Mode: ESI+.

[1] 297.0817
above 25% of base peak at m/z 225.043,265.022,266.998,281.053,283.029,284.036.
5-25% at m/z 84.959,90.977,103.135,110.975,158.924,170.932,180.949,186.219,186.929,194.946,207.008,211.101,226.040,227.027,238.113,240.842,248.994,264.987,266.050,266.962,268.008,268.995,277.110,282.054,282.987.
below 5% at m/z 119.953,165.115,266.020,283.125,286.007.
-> Reads as siloxane background ion. It comes off at 359 s.

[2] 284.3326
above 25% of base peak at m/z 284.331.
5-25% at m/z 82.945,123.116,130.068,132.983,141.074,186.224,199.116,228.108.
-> Ion formula probably C19H42N+. A better scan would help confirm this. It comes off at 370 s.

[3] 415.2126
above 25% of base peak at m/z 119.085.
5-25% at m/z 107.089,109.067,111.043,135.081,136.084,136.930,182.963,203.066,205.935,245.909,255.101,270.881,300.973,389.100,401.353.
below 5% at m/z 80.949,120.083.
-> The ion is C24H31O6+. A better scan would help confirm this. It comes off at 332 s.
Annotated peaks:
- 119.085 C9H11+
- 135.081 C9H11O+
- 255.101 C16H15O3+

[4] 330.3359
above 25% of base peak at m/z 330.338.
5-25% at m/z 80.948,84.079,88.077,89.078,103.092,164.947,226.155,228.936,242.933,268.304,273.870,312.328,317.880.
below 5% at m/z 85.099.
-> Ion formula probably C20H44NO2+. It comes off at 347 s.

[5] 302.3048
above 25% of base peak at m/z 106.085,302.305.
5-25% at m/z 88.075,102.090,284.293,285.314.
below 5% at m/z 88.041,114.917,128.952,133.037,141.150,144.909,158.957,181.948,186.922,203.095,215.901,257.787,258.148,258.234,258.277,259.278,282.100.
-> The ion is C18H40NO2+. It comes off at 306 s.
Annotated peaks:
- 88.075 C4H10NO+
- 106.085 C4H12NO2+
- 284.293 C18H38NO+ loss of H2O
- 302.305 C18H40NO2+ precursor
Chance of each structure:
- stearic acid, CCCCCCCCCCCCCCCCCC(=O)O as [M+NH4]+, p=30%
- 2,2'-(Tetradecylimino)diethanol, CCCCCCCCCCCCCCN(CCO)CCO as [M+H]+, p=26%
- something else, p=44%

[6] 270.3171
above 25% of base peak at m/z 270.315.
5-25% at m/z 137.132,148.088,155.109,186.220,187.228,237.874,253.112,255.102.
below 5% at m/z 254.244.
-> The ion is C18H40N+. A better scan would help confirm this. It comes off at 368 s.

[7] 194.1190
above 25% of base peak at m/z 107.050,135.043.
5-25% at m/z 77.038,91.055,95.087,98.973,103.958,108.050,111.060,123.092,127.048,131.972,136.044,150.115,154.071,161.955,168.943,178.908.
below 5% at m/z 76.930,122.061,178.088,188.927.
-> Small ions: 107.050 C7H7O+. No formula scored well. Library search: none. It comes off at 286 s.

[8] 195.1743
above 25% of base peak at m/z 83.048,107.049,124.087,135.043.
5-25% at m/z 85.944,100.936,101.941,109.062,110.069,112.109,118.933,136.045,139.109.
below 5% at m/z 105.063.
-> The ion is C13H23O+. A better scan would help confirm this. It comes off at 372 s.

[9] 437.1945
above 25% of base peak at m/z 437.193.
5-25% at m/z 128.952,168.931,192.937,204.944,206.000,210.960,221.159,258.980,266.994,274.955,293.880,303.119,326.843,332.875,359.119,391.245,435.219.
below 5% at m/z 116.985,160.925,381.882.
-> Ion formula probably C24H30NaO6+. A better scan would help confirm this. It comes off at 334 s.

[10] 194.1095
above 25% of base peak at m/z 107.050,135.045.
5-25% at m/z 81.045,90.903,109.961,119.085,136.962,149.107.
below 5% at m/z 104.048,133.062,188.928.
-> No formula scored well. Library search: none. It comes off at 346 s.

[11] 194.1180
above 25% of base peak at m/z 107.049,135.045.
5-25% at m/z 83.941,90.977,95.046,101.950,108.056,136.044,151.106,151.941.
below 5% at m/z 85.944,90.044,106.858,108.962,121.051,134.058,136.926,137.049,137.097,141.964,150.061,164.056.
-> Ion formula probably C11H16NO2+. A better scan would help confirm this. It comes off at 343 s.
Annotated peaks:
- 107.049 C7H7O+ loss of C4H9NO
- 135.045 C8H7O2+ loss of C3H9N

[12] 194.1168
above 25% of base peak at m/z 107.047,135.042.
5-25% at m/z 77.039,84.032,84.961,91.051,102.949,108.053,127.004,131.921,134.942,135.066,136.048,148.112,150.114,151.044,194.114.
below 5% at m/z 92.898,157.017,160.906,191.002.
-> The ion is C11H16NO2+. A better scan would help confirm this. Some main peaks are unassigned, so the spectrum may be mixed. It comes off at 307 s.

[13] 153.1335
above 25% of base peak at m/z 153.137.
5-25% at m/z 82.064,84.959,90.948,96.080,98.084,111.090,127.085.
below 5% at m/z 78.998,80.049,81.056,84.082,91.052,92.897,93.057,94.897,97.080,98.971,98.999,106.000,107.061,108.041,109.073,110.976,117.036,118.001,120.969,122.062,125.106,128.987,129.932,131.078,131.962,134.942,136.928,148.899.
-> No formula scored well. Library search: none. It comes off at 289 s.

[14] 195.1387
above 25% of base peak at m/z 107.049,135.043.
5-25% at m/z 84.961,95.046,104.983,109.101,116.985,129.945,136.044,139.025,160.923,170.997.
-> Ion formula probably C12H19O2+. A better scan would help confirm this. Some main peaks are unassigned, so the spectrum may be mixed. It comes off at 281 s.

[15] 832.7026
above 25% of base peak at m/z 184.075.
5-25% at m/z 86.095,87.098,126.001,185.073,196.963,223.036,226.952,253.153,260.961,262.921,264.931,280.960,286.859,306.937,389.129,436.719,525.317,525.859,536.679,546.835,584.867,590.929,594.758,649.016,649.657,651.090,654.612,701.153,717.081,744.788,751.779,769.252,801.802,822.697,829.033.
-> Ion formula probably C47H96N2O7P+. It comes off at 363 s.

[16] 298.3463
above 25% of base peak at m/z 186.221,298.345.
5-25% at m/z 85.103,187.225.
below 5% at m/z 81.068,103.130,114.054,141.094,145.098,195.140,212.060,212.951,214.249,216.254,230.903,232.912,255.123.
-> The ion is C20H44N+. A better scan would help confirm this. It comes off at 350 s.
Annotated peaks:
- 186.221 C12H28N+
- 298.345 C20H44N+ precursor

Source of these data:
Acquired on: maXis
This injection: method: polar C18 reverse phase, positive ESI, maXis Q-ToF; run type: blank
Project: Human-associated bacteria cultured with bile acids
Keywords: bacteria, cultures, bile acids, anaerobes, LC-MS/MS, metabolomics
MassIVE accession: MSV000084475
